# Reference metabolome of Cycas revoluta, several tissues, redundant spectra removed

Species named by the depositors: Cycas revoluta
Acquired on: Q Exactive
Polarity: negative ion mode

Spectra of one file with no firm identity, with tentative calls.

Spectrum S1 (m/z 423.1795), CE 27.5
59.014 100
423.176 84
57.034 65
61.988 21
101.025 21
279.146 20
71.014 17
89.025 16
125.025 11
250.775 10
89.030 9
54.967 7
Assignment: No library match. Formula candidates: C17H31N2O8S- (score 0.16, explains 89%). By mass alone: 125.025 C6H5O3-, 101.025 C4H5O3-, 89.025 C3H5O3-, 71.014 C3H3O2-, 59.014 C2H3O2-, 57.034 C3H5O-.

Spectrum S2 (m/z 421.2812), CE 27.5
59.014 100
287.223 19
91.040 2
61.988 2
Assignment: Tentative composition C21H41O8-.
Peak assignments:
59.014 = C2H3O2-
287.223 = C16H31O4-

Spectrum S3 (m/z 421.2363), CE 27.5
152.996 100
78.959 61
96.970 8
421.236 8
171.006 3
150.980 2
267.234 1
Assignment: C20H38O7P-; most likely C20H39O7P as [M-H]-. No structure assigned. Class: Glycerophospholipids.
Peak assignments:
78.959 = O3P-
96.970 = H2O4P-
152.996 = C3H6O5P-
421.236 = C20H38O7P- (precursor)

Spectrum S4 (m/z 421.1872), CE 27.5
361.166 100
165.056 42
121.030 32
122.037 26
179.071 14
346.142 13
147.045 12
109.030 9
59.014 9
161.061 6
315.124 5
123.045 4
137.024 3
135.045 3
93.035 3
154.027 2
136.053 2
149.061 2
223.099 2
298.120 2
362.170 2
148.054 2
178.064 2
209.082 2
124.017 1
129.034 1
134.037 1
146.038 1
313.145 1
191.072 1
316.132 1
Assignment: [M+CH3COO]- of C20H26O6, probably Secoisolariciresinol, COc1cc(CC(CO)C(CO)Cc2ccc(O)c(OC)c2)ccc1O.
Peak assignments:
59.014 = C2H3O2-
109.030 = C6H5O2-
121.030 = C7H5O2- (*c1ccc(O)c(OC)c1)
122.037 = C7H6O2-•
147.045 = C9H7O2-
161.061 = C10H9O2-
165.056 = C9H9O3-
179.071 = C10H11O3- (*C(CO)Cc1ccc(O)c(OC)c1)
315.124 = C18H19O5-
346.142 = C19H22O6-•
361.166 = C20H25O6- (loss of C2H4O2)
Candidates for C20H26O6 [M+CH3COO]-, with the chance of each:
Secoisolariciresinol, COc1cc(CC(CO)C(CO)Cc2ccc(O)c(OC)c2)ccc1O (77%)
not listed (23%)

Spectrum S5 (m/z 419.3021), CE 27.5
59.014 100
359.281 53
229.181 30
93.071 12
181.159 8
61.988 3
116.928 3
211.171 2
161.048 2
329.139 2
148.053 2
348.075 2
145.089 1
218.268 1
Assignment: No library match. Formula candidates: C22H43O7- (score 0.60, explains 72%); C23H39N4O3- (score 0.36, explains 80%). Under C22H43O7-: peaks explained: 359.281 C20H39O5-, 229.181 C13H25O3-, 181.159 C12H21O-, 93.071 C7H9-, 59.014 C2H3O2-. Losses from the precursor: C2H4O2 to 359.281.

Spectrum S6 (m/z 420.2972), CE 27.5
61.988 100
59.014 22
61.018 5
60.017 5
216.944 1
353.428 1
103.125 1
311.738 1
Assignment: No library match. Formula candidates: C21H42NO7- (score 0.62, explains 64%). By mass alone: 59.014 C2H3O2-.

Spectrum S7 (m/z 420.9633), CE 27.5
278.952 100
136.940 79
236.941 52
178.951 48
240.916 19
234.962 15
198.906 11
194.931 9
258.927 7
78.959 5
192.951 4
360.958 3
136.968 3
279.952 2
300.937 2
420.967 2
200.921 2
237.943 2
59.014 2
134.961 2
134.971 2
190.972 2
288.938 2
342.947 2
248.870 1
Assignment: Likely inorganic or metal-containing ion.

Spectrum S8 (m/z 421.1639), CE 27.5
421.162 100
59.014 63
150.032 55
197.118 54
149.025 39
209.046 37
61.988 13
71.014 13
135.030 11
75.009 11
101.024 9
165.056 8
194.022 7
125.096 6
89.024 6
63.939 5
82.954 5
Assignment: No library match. Formula: undetermined. By mass alone: 101.024 C4H5O3-, 89.024 C3H5O3-, 75.009 C2H3O3-, 71.014 C3H3O2-, 59.014 C2H3O2-.

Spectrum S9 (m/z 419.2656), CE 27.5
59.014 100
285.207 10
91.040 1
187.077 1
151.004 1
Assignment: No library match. Formula candidates: C21H39O8- (score 0.86, explains 100%). Under C21H39O8-: assigned ions: 285.207 C16H29O4-, 59.014 C2H3O2-.

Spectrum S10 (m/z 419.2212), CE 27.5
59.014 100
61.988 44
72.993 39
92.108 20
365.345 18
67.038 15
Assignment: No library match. Formula candidates: C19H35N2O6S- (score 0.12, explains 64%). By mass alone: 72.993 C2HO3-, 59.014 C2H3O2-.

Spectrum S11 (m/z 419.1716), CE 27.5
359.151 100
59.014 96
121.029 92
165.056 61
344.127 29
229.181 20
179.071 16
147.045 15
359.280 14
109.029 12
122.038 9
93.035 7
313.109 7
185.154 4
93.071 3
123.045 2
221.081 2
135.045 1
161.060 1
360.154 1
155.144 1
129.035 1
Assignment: Tentative composition C22H27O8-.
Peak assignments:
59.014 = C2H3O2-
93.035 = C6H5O-
109.029 = C6H5O2-
121.029 = C7H5O2-
147.045 = C9H7O2-
165.056 = C9H9O3-
179.071 = C10H11O3-
185.154 = C11H21O2-
313.109 = C18H17O5-
344.127 = C19H20O6-•
359.151 = C20H23O6- (loss of C2H4O2)

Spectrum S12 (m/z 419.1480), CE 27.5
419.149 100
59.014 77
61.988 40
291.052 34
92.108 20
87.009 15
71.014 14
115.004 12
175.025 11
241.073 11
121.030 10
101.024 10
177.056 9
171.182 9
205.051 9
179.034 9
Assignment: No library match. Formula: undetermined. By mass alone: 115.004 C4H3O4-, 101.024 C4H5O3-, 87.009 C3H3O3-, 71.014 C3H3O2-, 59.014 C2H3O2-.

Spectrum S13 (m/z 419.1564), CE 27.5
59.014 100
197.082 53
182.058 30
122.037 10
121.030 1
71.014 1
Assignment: C18H27O11-; most likely C16H24O9 as [M+CH3COO]-. No structure assigned.
Peak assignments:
59.014 = C2H3O2-
122.037 = C7H6O2-•
182.058 = C9H10O4-•
197.082 = C10H13O4-
Candidates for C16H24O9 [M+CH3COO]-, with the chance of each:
COc1cc(CC(O)CO)ccc1OC1OC(CO)C(O)C(O)C1O (10%)
COc1cc(OC2OC(CO)C(O)C(O)C2O)ccc1CC(O)CO (4%)
not listed (86%)

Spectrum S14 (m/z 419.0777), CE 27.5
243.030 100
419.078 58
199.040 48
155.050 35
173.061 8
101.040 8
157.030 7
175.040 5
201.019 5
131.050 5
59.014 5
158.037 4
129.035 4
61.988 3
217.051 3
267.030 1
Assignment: C23H15O8-; most likely C23H16O8 as [M-H]-. No structure assigned.
Peak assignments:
59.014 = C2H3O2-
101.040 = C8H5-
131.050 = C9H7O-
155.050 = C11H7O-
173.061 = C11H9O2-
175.040 = C10H7O3-
199.040 = C12H7O3-
243.030 = C13H7O5-
419.078 = C23H15O8- (precursor)

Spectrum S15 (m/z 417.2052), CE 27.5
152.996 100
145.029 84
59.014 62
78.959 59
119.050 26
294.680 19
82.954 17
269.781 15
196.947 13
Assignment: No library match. Formula candidates: C20H34O7P- (score 0.79, explains 71%). The first would be C20H35O7P as [M-H]-. Under C20H34O7P-: fragments: 152.996 C3H6O5P-, 145.029 C9H5O2-, 119.050 C8H7O-, 78.959 O3P-, 59.014 C2H3O2-.

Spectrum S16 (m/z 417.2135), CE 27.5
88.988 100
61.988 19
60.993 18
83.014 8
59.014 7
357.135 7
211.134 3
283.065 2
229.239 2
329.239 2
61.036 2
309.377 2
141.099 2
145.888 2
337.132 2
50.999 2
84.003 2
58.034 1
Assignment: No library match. Formula candidates: C21H29N4O5- (score 0.12, explains 65%). By mass alone: 83.014 C4H3O2-, 59.014 C2H3O2-.
